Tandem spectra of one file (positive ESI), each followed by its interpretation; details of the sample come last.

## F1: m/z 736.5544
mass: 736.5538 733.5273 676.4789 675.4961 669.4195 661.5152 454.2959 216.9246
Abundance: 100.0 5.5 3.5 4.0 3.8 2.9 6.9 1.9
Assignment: Tentative composition C44H75NNaO6+. A better scan would help confirm this. tR 10.2 min.

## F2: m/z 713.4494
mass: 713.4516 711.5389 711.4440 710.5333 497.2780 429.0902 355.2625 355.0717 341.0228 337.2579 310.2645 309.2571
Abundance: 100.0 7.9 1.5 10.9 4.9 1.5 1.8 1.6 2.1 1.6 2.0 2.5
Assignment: Tentative composition C36H66NaO12+. Another ion of the same compound would help confirm this. tR 10.1 min.

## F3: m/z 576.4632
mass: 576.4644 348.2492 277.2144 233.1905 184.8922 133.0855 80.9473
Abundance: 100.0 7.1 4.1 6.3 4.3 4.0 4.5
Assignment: Likely NAGly 15:0/16:0, CCCCCCCCCCCCCCC(=O)OC(CCCCCCCC)CCCCCCC(=O)NCC(=O)O or a close isomer (C33H63NO5, [M+Na]+). A better scan would help confirm this. Estimated probability 0.75. tR 10.2 min.
Structure candidates for C33H63NO5 [M+Na]+, most likely first: NAGly 15:0/16:0, CCCCCCCCCCCCCCC(=O)OC(CCCCCCCC)CCCCCCC(=O)NCC(=O)O, p=41%; Topostin B-553, CCCCCCCCCCCCCC(CC(=O)NCC(=O)O)OC(=O)CCCCCCCCCCCC(C)C, p=14%; CC(C)CCCCCCCCCCCC(=O)OC(CCCCCCCCCCC(C)C)CC(=O)NCC(=O)O, p=9%; CC(C)CCCCCCCCCCCC(CC(=O)NCC(=O)O)OC(=O)CCCCCCCCCCC(C)C, p=3%; other, p=33%
Annotated peaks: 233.1905 C16H25O+; 348.2492 C19H35NNaO3+; 576.4644 C33H63NNaO5+ precursor

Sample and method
Source: Homo sapiens
MS platform: maXis
Preparation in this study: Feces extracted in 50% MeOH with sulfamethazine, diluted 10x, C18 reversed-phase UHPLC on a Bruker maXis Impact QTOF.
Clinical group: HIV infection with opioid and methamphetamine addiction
Treatment: with buffer
Method: C18 RP-UHPLC, Bruker maXis Impact
Extract: 50% methanol
Material: feces
Dataset: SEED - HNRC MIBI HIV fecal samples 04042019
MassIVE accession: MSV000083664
